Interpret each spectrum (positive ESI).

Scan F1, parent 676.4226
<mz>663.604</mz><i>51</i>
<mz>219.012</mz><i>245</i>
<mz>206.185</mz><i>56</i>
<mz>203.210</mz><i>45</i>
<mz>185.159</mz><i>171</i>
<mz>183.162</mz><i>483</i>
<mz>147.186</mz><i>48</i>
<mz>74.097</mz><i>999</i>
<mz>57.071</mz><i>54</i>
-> Fragments with one fitting formula: 74.097 C4H12N+, 57.071 C4H9+. Formula: undetermined. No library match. Observed at 408 s.

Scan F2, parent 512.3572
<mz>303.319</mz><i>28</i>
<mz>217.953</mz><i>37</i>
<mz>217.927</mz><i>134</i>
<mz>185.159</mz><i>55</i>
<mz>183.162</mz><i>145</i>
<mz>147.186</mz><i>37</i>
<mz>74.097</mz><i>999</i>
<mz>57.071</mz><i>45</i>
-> Fragments with one fitting formula: 74.097 C4H12N+. Formula candidates: C28H50NO7+ (score 0.09, explains 50%). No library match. Observed at 479 s.

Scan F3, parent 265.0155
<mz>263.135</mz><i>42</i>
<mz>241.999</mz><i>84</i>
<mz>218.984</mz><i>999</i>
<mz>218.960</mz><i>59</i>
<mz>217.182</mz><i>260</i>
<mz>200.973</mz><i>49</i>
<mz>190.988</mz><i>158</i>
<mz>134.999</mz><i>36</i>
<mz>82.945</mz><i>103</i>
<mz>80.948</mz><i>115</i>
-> Reads as inorganic or metal-containing ion. Estimated probability 0.80. Observed at 672 s.

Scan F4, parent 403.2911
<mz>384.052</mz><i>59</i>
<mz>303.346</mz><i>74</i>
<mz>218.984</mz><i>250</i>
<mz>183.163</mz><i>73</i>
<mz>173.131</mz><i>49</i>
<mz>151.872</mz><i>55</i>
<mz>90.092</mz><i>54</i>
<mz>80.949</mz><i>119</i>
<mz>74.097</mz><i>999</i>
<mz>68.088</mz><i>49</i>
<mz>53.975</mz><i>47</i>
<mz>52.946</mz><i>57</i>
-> Fragments with one fitting formula: 90.092 C4H12NO+, 74.097 C4H12N+. Formula: undetermined. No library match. Observed at 725 s.

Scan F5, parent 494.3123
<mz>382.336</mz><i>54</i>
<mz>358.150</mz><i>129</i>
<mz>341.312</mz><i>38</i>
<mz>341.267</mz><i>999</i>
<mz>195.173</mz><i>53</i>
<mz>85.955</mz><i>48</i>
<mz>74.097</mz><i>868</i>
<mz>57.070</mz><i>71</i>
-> Fragments with one fitting formula: 74.097 C4H12N+, 57.070 C4H9+. Formula: undetermined. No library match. Observed at 829 s.

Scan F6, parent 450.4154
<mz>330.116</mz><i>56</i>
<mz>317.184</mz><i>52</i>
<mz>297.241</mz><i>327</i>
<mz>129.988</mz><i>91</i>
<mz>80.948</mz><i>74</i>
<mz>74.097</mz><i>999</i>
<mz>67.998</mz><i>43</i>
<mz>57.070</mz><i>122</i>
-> Fragments with one fitting formula: 74.097 C4H12N+, 57.070 C4H9+. Formula: undetermined. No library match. Observed at 835 s.

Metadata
Source given for the study: environmental samples
Acquired on: Q Exactive
Preparation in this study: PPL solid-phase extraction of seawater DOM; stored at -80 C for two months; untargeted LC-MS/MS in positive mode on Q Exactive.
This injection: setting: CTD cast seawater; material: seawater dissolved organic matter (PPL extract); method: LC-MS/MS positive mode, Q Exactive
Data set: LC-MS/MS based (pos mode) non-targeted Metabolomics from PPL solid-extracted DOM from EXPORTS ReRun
